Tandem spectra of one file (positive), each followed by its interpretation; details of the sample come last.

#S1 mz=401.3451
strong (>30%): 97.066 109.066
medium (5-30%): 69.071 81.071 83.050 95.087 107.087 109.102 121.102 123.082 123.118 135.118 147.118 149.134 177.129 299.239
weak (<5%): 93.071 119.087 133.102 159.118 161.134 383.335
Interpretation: By mass alone: 149.134 C11H17+, 109.102 C8H13+, 107.087 C8H11+, 95.087 C7H11+, 81.071 C6H9+, 69.071 C5H9+. Retention 438 s.

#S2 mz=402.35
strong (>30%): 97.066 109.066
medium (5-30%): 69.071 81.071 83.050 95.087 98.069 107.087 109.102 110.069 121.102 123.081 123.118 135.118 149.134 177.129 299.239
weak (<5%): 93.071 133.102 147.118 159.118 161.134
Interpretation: By mass alone: 149.134 C11H17+, 109.102 C8H13+, 107.087 C8H11+, 95.087 C7H11+, 81.071 C6H9+, 69.071 C5H9+. Retention 439 s.

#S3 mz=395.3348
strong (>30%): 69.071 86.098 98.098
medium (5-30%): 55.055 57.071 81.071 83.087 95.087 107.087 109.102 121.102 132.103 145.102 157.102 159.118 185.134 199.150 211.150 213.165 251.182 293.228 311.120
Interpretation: By mass alone: 109.102 C8H13+, 107.087 C8H11+, 98.098 C6H12N+, 95.087 C7H11+, 86.098 C5H12N+, 83.087 C6H11+, 81.071 C6H9+, 69.071 C5H9+, 57.071 C4H9+, 55.055 C4H7+. Often a marker: 86.098 (leucine or isoleucine immonium); isomers are possible. Retention 440 s.

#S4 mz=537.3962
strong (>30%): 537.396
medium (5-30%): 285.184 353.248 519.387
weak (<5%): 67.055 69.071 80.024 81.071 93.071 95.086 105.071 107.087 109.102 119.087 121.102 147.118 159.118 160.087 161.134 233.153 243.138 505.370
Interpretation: By mass alone: 109.102 C8H13+, 107.087 C8H11+, 95.086 C7H11+, 93.071 C7H9+, 81.071 C6H9+, 69.071 C5H9+, 67.055 C5H7+. Retention 440 s.

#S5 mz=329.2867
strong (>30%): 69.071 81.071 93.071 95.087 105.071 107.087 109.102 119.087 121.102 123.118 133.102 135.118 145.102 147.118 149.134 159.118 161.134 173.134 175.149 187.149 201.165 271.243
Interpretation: By mass alone: 149.134 C11H17+, 109.102 C8H13+, 107.087 C8H11+, 95.087 C7H11+, 93.071 C7H9+, 81.071 C6H9+, 69.071 C5H9+. Retention 441 s.

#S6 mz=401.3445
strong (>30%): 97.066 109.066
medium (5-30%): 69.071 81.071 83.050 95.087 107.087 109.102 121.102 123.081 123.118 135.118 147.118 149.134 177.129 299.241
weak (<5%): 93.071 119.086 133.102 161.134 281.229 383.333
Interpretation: By mass alone: 149.134 C11H17+, 109.102 C8H13+, 107.087 C8H11+, 95.087 C7H11+, 81.071 C6H9+, 69.071 C5H9+. Retention 442 s.

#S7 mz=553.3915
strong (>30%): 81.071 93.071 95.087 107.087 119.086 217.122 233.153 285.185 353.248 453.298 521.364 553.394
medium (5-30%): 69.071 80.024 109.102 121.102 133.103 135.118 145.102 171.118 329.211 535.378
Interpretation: By mass alone: 119.086 C9H11+, 109.102 C8H13+, 107.087 C8H11+, 95.087 C7H11+, 93.071 C7H9+, 81.071 C6H9+, 69.071 C5H9+. Retention 442 s.

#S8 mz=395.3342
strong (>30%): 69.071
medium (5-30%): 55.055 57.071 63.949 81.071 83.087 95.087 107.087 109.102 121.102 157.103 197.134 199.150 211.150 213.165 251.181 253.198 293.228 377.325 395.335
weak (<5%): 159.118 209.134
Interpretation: By mass alone: 109.102 C8H13+, 107.087 C8H11+, 95.087 C7H11+, 83.087 C6H11+, 81.071 C6H9+, 69.071 C5H9+, 57.071 C4H9+, 55.055 C4H7+. Retention 443 s.

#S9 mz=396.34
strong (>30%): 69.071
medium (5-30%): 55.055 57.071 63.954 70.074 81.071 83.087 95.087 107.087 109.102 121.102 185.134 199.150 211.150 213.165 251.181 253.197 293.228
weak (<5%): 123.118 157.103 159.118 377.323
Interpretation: By mass alone: 109.102 C8H13+, 107.087 C8H11+, 95.087 C7H11+, 83.087 C6H11+, 81.071 C6H9+, 69.071 C5H9+, 57.071 C4H9+, 55.055 C4H7+. Retention 444 s.

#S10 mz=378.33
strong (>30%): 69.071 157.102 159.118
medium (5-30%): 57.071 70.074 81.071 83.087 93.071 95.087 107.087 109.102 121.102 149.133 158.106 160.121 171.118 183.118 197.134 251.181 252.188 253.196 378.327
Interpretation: By mass alone: 149.133 C11H17+, 109.102 C8H13+, 107.087 C8H11+, 95.087 C7H11+, 93.071 C7H9+, 83.087 C6H11+, 81.071 C6H9+, 69.071 C5H9+, 57.071 C4H9+. Retention 444 s.

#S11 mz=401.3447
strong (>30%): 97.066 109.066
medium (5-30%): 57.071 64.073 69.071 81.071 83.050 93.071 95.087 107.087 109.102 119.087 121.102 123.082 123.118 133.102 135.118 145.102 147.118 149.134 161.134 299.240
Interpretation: By mass alone: 149.134 C11H17+, 109.102 C8H13+, 107.087 C8H11+, 95.087 C7H11+, 93.071 C7H9+, 81.071 C6H9+, 69.071 C5H9+, 57.071 C4H9+. Retention 445 s.

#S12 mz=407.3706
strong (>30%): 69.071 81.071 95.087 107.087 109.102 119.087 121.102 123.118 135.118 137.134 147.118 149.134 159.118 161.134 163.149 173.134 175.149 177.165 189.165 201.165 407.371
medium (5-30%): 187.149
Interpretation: By mass alone: 163.149 C12H19+, 149.134 C11H17+, 137.134 C10H17+, 109.102 C8H13+, 107.087 C8H11+, 95.087 C7H11+, 81.071 C6H9+, 69.071 C5H9+. Retention 445 s.

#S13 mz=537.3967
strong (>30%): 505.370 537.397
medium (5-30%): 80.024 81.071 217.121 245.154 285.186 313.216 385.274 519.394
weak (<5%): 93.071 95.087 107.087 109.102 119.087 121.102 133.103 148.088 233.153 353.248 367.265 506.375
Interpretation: By mass alone: 109.102 C8H13+, 107.087 C8H11+, 95.087 C7H11+, 93.071 C7H9+, 81.071 C6H9+. Retention 445 s.

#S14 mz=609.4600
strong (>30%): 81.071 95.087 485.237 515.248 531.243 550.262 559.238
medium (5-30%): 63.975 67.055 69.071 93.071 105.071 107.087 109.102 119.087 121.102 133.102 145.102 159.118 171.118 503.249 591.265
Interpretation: By mass alone: 109.102 C8H13+, 107.087 C8H11+, 95.087 C7H11+, 93.071 C7H9+, 81.071 C6H9+, 69.071 C5H9+, 67.055 C5H7+. Retention 445 s.

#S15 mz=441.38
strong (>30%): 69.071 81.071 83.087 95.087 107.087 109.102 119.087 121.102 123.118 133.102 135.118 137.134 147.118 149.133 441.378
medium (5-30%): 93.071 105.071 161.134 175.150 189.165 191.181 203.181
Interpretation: By mass alone: 149.133 C11H17+, 137.134 C10H17+, 109.102 C8H13+, 107.087 C8H11+, 95.087 C7H11+, 93.071 C7H9+, 83.087 C6H11+, 81.071 C6H9+, 69.071 C5H9+. Retention 445 s.

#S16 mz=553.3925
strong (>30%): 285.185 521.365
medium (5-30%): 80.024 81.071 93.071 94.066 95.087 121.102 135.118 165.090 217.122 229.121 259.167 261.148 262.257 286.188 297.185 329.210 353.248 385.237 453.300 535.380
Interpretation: By mass alone: 95.087 C7H11+, 94.066 C6H8N+, 93.071 C7H9+, 81.071 C6H9+. Retention 446 s.

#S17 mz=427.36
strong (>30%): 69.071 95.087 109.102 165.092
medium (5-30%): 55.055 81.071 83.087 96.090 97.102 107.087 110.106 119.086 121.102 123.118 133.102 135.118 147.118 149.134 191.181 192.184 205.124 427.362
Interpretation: By mass alone: 149.134 C11H17+, 119.086 C9H11+, 109.102 C8H13+, 107.087 C8H11+, 97.102 C7H13+, 95.087 C7H11+, 83.087 C6H11+, 81.071 C6H9+, 69.071 C5H9+, 55.055 C4H7+. Retention 446 s.

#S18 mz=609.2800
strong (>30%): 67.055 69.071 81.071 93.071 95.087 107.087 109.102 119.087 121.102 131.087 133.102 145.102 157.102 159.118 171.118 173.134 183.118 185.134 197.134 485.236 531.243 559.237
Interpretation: By mass alone: 157.102 C12H13+, 109.102 C8H13+, 107.087 C8H11+, 95.087 C7H11+, 93.071 C7H9+, 81.071 C6H9+, 69.071 C5H9+, 67.055 C5H7+. Retention 446 s.

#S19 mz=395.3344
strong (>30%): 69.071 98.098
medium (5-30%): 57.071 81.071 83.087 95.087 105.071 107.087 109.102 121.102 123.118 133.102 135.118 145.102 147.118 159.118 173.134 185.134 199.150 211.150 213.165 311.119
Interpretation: By mass alone: 109.102 C8H13+, 107.087 C8H11+, 105.071 C8H9+, 98.098 C6H12N+, 95.087 C7H11+, 83.087 C6H11+, 81.071 C6H9+, 69.071 C5H9+, 57.071 C4H9+. Retention 447 s.

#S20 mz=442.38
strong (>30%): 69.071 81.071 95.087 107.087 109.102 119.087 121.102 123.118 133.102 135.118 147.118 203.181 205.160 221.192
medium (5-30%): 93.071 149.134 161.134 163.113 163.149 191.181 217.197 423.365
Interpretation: Best ion formula, uncertain: C30H49O2+. The selected precursor is its M+1 isotope peak. Retention 448 s.

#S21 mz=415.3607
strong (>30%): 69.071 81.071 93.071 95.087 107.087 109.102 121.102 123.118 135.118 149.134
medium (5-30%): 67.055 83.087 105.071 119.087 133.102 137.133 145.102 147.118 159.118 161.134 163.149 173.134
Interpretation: By mass alone: 163.149 C12H19+, 149.134 C11H17+, 137.133 C10H17+, 109.102 C8H13+, 107.087 C8H11+, 95.087 C7H11+, 93.071 C7H9+, 83.087 C6H11+, 81.071 C6H9+, 69.071 C5H9+, 67.055 C5H7+. Retention 448 s.

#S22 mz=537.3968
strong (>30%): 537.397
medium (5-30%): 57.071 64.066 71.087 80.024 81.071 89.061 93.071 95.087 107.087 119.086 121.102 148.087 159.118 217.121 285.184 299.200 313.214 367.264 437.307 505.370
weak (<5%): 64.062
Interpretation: By mass alone: 119.086 C9H11+, 107.087 C8H11+, 95.087 C7H11+, 93.071 C7H9+, 89.061 C4H9O2+, 81.071 C6H9+, 71.087 C5H11+, 57.071 C4H9+. Often a marker: 89.061 (polyethylene glycol unit); isomers are possible. Retention 448 s.

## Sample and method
Sample origin: Euphorbiaceae
Acquired on: Q-Exactive Plus
Preparation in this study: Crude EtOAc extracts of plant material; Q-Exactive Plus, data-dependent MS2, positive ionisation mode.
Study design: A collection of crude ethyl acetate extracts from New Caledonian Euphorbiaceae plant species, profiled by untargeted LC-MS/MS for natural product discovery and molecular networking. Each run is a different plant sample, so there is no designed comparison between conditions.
Method: Q-Exactive Plus, ddMS2, positive mode
Material: plant crude extract
Setting: New Caledonia
Extract: ethyl acetate
Title: New Caledonian Euphorbiaceae part1
